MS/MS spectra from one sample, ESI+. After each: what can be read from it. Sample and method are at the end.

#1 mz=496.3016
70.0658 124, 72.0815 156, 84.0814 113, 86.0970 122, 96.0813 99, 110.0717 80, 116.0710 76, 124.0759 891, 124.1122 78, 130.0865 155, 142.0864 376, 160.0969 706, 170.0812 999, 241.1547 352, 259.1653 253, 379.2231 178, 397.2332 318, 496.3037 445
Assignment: Fragments with one fitting formula: 170.0812 C8H12NO3+, 160.0969 C7H14NO3+, 142.0864 C7H12NO2+, 130.0865 C6H12NO2+, 124.1122 C8H14N+, 124.0759 C7H10NO+, 116.0710 C5H10NO2+, 110.0717 C5H8N3+, 96.0813 C6H10N+, 86.0970 C5H12N+, 84.0814 C5H10N+, 72.0815 C4H10N+, 70.0658 C4H8N+. Tentative formulas, best first: C25H42N3O7+ (score 0.46, explains 100%). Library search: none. Elutes at 8.4 min.

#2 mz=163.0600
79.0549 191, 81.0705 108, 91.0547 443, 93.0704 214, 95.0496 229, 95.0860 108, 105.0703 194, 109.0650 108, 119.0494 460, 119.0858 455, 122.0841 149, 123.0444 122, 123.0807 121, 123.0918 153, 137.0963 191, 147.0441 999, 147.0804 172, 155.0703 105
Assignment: Best ion formula, uncertain: C6H11O5+. Much of the strong signal is not assigned to this ion. Elutes at 8.4 min.

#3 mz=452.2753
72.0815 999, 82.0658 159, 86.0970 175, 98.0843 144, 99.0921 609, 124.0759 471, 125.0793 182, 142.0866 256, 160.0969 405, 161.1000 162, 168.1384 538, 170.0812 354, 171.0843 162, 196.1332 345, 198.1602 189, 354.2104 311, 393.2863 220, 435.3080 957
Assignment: Fragments with one fitting formula: 170.0812 C8H12NO3+, 168.1384 C10H18NO+, 160.0969 C7H14NO3+, 142.0866 C7H12NO2+, 124.0759 C7H10NO+, 99.0921 C5H11N2+, 86.0970 C5H12N+, 82.0658 C5H8N+, 72.0815 C4H10N+. Formula: undetermined. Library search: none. Elutes at 8.4 min.

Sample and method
Organism: Streptomyces cattleya
Instrument: Q Exactive
Sample: medium: R5A; genotype: wild type; extract: PBS
Title: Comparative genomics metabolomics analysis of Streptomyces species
